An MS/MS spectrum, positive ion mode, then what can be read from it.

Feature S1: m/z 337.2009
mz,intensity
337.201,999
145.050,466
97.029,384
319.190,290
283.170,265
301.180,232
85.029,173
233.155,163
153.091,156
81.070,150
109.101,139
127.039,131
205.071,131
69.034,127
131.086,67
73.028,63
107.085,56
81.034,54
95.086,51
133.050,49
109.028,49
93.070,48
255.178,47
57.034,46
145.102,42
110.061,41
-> Ion formula probably C19H29O5+. The call may need more than this one scan. The spectrum may be mixed. Retention time: 653 s. Energy setting: 30.
Fragment ions: 337.201 = precursor; 319.190 = C19H27O4+ loss of H2O; 301.180 = C19H25O3+ loss of 2 H2O; 283.170 = C19H23O2+ loss of 3 H2O; 153.091 = C9H13O2+; 145.102 = C11H13+; 145.050 = C6H9O4+; 133.050 = C5H9O4+; 131.086 = C10H11+; 127.039 = C6H7O3+; 109.101 = C8H13+; 109.028 = C6H5O2+; 107.085 = C8H11+; 97.029 = C5H5O2+; 95.086 = C7H11+; 93.070 = C7H9+; 85.029 = C4H5O2+; 81.070 = C6H9+; 81.034 = C5H5O+; 73.028 = C3H5O2+; 69.034 = C4H5O+; 57.034 = C3H5O+

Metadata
Acquired on: Thermo Q Exactive Orbitrap
Study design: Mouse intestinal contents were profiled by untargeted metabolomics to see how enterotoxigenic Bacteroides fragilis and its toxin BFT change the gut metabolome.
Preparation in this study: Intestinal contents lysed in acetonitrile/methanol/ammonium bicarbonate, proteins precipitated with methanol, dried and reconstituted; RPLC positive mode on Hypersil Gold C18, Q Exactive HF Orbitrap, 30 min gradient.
Run type: pooled QC
Run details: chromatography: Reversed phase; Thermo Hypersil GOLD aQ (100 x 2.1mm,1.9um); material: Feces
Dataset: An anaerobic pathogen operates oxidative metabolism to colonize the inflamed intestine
